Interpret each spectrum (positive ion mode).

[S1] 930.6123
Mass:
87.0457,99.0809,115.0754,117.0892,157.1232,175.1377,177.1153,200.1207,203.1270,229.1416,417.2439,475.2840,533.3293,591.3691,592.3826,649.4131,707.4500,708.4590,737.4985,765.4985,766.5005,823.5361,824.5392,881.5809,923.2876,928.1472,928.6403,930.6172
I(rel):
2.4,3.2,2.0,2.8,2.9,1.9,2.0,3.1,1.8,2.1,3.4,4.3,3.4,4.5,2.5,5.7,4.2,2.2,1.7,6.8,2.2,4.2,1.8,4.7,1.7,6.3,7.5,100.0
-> Low-mass fragments fit 115.0754 C6H11O2+, 99.0809 C6H11O+. Observed at 681 s.

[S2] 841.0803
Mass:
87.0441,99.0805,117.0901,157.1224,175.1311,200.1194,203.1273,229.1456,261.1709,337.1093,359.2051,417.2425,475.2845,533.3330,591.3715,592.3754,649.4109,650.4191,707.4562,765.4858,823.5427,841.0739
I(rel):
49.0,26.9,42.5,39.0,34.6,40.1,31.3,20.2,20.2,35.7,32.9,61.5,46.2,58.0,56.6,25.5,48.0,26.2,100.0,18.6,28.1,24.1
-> Low-mass fragments fit 157.1224 C9H17O2+, 99.0805 C6H11O+, 87.0441 C4H7O2+. Observed at 647 s.

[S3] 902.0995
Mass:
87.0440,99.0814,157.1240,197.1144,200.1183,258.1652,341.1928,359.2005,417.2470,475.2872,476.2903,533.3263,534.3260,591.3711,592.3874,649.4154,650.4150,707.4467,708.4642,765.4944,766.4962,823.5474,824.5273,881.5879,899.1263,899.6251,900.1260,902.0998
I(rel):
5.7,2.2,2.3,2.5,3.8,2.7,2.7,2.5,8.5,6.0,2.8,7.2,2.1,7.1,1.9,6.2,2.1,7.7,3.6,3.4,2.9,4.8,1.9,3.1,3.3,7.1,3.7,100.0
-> Low-mass fragments fit 87.0440 C4H7O2+. Observed at 669 s.

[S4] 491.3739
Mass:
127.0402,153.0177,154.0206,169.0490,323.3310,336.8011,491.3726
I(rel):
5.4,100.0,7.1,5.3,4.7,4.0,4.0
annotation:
-,C7H5O4+,-,C8H9O4+,C22H43O+,-,C30H51O5+ (precursor)
-> Best ion formula, uncertain: C30H51O5+. Observed at 635 s.
Possible structures for C30H50O5 [M+H]+ (probability): 2-henicosyl-2,5,7-trihydroxy-3H-chromen-4-one, CCCCCCCCCCCCCCCCCCCCCC1(O)CC(=O)c2c(O)cc(O)cc2O1 0.11; other 0.89

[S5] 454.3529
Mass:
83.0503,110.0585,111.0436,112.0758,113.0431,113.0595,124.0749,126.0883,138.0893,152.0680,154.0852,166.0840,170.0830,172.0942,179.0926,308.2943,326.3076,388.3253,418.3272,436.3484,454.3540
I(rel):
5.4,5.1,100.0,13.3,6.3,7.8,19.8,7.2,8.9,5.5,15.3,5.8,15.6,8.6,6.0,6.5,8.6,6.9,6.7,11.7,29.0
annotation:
-,-,C6H7O2+,C6H10NO+,-,C6H9O2+,C7H10NO+,-,-,-,-,-,-,-,-,C20H38NO+,-,-,-,-,C26H48NO5+ (precursor)
-> Best ion formula, uncertain: C26H48NO5+. Observed at 494 s.

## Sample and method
Source given for the study: food metagenome
Mass spectrometer: maXis
Sample: material: Onions_mature_raw; setting: solid material, frozen; method: C18 reverse phase UHPLC, ESI positive, Bruker maXis impact HD; food category: food_source_plant; extract: ethanol-water (19:1)
Title: GFOP - Food - Beverage - Data set 1
Tags: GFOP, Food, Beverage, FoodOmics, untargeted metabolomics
